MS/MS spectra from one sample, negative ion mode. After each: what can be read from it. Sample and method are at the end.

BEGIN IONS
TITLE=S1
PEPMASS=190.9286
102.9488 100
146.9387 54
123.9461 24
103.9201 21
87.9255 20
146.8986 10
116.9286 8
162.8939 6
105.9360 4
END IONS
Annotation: Reads as inorganic or metal-containing ion. RT 7.3 min. Energy setting: 57.

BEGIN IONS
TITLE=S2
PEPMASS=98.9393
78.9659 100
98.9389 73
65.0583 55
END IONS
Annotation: Reads as inorganic or metal-containing ion. This scan alone may not settle the call. RT 7.2 min. Energy setting: 57.

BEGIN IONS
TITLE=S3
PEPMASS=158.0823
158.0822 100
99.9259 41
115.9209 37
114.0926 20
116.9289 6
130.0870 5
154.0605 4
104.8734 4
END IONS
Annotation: Reads as inorganic or metal-containing ion. RT 7.3 min. Energy setting: 57.

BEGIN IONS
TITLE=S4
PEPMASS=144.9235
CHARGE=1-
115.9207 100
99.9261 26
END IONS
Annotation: Reads as inorganic or metal-containing ion. RT 7.2 min. Energy setting: 57.

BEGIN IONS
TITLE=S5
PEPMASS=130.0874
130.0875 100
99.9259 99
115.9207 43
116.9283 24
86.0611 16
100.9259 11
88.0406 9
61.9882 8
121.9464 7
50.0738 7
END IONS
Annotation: Tentative composition C6H12NO2-. Much of the strong signal is not assigned to this ion. The spectrum may be mixed. RT 7.2 min. Energy setting: 57.

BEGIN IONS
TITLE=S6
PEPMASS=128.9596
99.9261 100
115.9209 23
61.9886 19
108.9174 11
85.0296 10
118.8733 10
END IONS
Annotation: Reads as inorganic or metal-containing ion. RT 7.2 min. Energy setting: 57.

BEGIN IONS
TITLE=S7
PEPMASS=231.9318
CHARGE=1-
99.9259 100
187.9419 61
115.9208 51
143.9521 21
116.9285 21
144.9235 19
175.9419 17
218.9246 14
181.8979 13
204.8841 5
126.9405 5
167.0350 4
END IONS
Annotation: Reads as inorganic or metal-containing ion. RT 7.2 min. Energy setting: 57.

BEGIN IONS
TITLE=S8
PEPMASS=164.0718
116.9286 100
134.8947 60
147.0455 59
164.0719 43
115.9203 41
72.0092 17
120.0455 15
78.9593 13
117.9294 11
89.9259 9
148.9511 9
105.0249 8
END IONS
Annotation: Composition C9H10NO2-; not identified further. Much of the strong signal is not assigned to this ion. The spectrum may be mixed. RT 7.2 min. Energy setting: 57.

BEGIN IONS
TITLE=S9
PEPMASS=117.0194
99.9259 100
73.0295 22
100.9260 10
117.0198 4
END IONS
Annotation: Composition C4H5O4-; not identified further. The spectrum may be mixed. RT 7.3 min. Energy setting: 57.

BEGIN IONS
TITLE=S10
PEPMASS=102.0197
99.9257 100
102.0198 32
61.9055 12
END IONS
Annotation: Composition C3H4NO3-; not identified further. This scan alone may not settle the call. The spectrum may be mixed. RT 7.3 min. Energy setting: 57.

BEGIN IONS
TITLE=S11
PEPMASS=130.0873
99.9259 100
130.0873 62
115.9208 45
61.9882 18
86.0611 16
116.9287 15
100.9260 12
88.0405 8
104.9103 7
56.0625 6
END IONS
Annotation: Tentative composition C6H12NO2-. This scan alone may not settle the call. Much of the strong signal is not assigned to this ion. The spectrum may be mixed. RT 7.3 min. Energy setting: 57.

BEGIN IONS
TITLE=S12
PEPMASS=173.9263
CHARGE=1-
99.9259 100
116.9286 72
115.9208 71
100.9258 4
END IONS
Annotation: Reads as inorganic or metal-containing ion. RT 7.3 min. Energy setting: 57.

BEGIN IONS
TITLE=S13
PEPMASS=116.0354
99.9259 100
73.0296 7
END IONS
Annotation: Composition C4H6NO3-; not identified further. Much of the strong signal is not assigned to this ion. The spectrum may be mixed. RT 7.2 min. Energy setting: 57.

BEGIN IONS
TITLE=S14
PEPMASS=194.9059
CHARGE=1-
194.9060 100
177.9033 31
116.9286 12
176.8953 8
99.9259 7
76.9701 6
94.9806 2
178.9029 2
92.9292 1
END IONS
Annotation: Reads as inorganic or metal-containing ion. RT 7.2 min. Energy setting: 57.

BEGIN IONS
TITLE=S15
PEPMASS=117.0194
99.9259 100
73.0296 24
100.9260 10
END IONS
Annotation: Composition C4H5O4-; not identified further. The spectrum may be mixed. RT 7.2 min. Energy setting: 57.

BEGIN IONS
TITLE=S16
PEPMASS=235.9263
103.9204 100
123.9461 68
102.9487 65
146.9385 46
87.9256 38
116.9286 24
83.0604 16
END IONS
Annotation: Reads as inorganic or metal-containing ion. RT 7.2 min. Energy setting: 57.

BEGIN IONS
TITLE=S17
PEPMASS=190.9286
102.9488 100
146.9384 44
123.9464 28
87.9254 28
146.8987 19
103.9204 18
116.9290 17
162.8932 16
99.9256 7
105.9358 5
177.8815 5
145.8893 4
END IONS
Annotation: Reads as inorganic or metal-containing ion. RT 7.2 min. Energy setting: 57.

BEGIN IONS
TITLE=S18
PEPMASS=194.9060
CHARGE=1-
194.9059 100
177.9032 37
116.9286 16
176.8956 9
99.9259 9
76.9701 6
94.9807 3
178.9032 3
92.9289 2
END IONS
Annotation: Reads as inorganic or metal-containing ion. RT 7.3 min. Energy setting: 57.

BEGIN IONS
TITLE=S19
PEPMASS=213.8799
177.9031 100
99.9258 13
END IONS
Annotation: Reads as inorganic or metal-containing ion. RT 7.2 min. Energy setting: 57.

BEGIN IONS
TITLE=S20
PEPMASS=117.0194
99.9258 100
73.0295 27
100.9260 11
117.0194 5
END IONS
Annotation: [M-H]- of C4H6O4, probably Succinic acid, O=C(O)CCC(=O)O. The spectrum may be mixed. RT 7.2 min. Energy setting: 57.

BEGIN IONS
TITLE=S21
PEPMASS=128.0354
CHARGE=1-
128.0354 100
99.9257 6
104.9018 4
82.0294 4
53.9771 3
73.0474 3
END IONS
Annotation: Composition C5H6NO3-; not identified further. RT 7.2 min. Energy setting: 57.

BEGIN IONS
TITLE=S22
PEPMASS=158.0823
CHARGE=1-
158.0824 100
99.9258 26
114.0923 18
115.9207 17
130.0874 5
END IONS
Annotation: Reads as inorganic or metal-containing ion. RT 7.2 min. Energy setting: 57.

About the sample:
Source given for the study: Eggerthella lenta
Instrument: Thermo Q Exactive HF hybrid Orbitrap
Sample metadata: time point: TP4; material: Bacterial culture supernatant; time: 56; strain: c; chromatography: HILIC; ACQUITY UPLC BEH Amide (150 x 2.1mm,1.7um); sample: R_c_TP4i_2
Title: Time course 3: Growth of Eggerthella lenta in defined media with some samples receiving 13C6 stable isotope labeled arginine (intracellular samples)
